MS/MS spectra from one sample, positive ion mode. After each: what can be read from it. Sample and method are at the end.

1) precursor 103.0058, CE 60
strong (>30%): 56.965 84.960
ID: Probably not a sample metabolite as such: calcium adduct ion, CaC2H7O2+. Confidence 0.74. The spectrum may be mixed. Observed at 0.4 min.

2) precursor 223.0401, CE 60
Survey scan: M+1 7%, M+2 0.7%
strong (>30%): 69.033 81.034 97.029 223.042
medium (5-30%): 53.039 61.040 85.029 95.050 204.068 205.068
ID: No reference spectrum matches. No confident formula. Small ions: 97.029 C5H5O2+, 85.029 C4H5O2+, 81.034 C5H5O+, 69.033 C4H5O+, 53.039 C4H5+. Observed at 0.5 min.

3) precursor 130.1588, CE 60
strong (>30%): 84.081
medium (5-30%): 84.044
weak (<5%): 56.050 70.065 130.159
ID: Ion formula probably C8H20N+. Much of the strong signal is not assigned to this ion. The spectrum may be mixed. Observed at 0.6 min.

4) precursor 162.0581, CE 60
strong (>30%): 56.050 70.065 73.011 75.026 90.037 116.053 162.058
medium (5-30%): 74.060 102.055 116.972
ID: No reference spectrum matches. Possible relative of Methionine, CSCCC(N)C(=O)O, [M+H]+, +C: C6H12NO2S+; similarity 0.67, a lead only. No confident formula. Neutral losses: CH2O2 to 116.053. Small ions: 102.055 C4H8NO2+, 74.060 C3H8NO+, 70.065 C4H8N+, 56.050 C3H6N+. Possible markers: 70.065 (proline immonium). Observed at 0.6 min.

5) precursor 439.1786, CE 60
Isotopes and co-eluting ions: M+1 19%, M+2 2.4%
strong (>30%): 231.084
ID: Likely formula C8H16O6 ([2M+Na]+, ion C16H32NaO12+). Another ion of the same compound would help confirm this. Confidence 0.79. Observed at 0.8 min.
Assigned peaks: 231.084 C8H16NaO6+

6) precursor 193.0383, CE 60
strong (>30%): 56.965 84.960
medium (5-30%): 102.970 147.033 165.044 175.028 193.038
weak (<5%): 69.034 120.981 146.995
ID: Probably not a sample metabolite as such: calcium adduct ion, CaC5H13O5+. Confidence 0.75. The spectrum may be mixed. Observed at 1.0 min.

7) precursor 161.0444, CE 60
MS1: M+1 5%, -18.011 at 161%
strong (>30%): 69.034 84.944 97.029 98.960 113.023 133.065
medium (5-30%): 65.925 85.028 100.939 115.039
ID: Composition C6H9O5+; not identified further. Confidence 1.00. Observed at 3.0 min.
Assigned peaks: 115.039 C5H7O3+ (CH2O2 lost); 113.023 C5H5O3+ (CH4O2 lost); 97.029 C5H5O2+ (CH2O2 + H2O lost); 85.028 C4H5O2+ (C2H4O3 lost); 69.034 C4H5O+ (C2H4O4 lost)
Candidates for C6H8O5 [M+H]+, with the chance of each: 3-dehydrolevoglucosan, O=C1C(O)C2COC(O2)C1O 14%; none of these 86%

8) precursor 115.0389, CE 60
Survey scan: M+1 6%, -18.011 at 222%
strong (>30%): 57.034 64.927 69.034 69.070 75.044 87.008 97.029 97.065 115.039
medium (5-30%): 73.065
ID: Likely formula C5H6O3 ([M+H]+, ion C5H7O3+). Confidence 0.94. Observed at 3.3 min.
Assigned peaks: 115.039 precursor; 97.029 C5H5O2+ (H2O lost); 87.008 C3H3O3+ (C2H4 lost); 69.034 C4H5O+ (CH2O2 lost); 57.034 C3H5O+ (C2H2O2 lost)
Candidates for C5H6O3 [M+H]+, with the chance of each: CC1=C(O)C(=O)CO1 20%; 3,4-dihydrodioxepin-5-one, O=C1C=COOCC1 10%; 2H-pyran-4,5-diol, OC1=CCOC=C1O 5%; 2,7-dioxabicyclo[4.1.0]heptan-5-one, O=C1CCOC2OC12 5%; none of these 60%

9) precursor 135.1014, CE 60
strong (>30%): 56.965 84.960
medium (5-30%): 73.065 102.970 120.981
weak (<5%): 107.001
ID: Ion formula probably C6H15O3+. Much of the strong signal is not assigned to this ion. The spectrum may be mixed. Observed at 3.3 min.

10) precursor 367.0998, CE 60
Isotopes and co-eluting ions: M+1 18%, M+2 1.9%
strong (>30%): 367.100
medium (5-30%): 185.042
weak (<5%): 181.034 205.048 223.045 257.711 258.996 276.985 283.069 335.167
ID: Composition C15H20NaO9+; not identified further. Another ion of the same compound would help confirm this. Observed at 3.9 min.

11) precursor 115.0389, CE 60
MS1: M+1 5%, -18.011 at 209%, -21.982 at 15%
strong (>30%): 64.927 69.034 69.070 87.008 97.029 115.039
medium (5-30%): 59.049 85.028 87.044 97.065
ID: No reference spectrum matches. No confident formula. Neutral losses: H2O to 97.029, CO to 87.044, C2H4 to 87.008, CH2O2 to 69.034. Small ions: 97.029 C5H5O2+, 87.044 C4H7O2+, 87.008 C3H3O3+, 85.028 C4H5O2+, 69.034 C4H5O+, 59.049 C3H7O+. Observed at 4.5 min.

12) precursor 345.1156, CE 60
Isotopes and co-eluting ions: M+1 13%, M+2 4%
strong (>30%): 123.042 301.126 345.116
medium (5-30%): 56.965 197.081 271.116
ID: Likely formula C13H22O9 ([M+Na]+, ion C13H22NaO9+). This scan alone may not settle the call. Confidence 0.90. Observed at 4.9 min.
Assigned peaks: 345.116 precursor; 301.126 C12H22NaO7+ (CO2 lost); 197.081 C10H13O4+; 123.042 C5H8NaO2+

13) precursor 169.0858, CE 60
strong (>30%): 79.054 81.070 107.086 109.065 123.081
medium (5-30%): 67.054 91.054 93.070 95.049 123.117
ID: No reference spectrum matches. No confident formula. Neutral losses: CH2O2 to 123.081, C2H4O2 to 109.065. Small ions: 123.081 C8H11O+, 109.065 C7H9O+, 107.086 C8H11+, 95.049 C6H7O+, 93.070 C7H9+, 91.054 C7H7+, 81.070 C6H9+, 79.054 C6H7+, 67.054 C5H7+. Possible markers: 91.054 (benzyl or tropylium). The spectrum may be mixed. Observed at 5.2 min.

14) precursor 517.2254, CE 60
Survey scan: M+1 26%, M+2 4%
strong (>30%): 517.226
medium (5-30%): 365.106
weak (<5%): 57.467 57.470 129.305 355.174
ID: Composition C22H38NaO12+; not identified further. Observed at 5.8 min.

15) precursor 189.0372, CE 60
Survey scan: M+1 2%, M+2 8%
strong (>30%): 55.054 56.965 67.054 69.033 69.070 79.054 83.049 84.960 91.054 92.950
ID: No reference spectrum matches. No confident formula. Small ions: 91.054 C7H7+. Possible markers: 91.054 (benzyl or tropylium). Observed at 6.0 min.

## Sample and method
Mass spectrometer: Thermo Q Exactive Orbitrap
Study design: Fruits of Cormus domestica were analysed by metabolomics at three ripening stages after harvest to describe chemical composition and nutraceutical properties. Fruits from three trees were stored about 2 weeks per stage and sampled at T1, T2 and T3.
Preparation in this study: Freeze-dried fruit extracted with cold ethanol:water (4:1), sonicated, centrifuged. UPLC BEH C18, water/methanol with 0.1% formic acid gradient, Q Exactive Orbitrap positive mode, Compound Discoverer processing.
Method: positive mode, data-dependent top5 MS2
Run type: pooled QC
Sample: chromatography: Reversed phase; ACQUITY UPLC BEH C18 (100 x 2.1mm,1.7um); material: Plant
Project: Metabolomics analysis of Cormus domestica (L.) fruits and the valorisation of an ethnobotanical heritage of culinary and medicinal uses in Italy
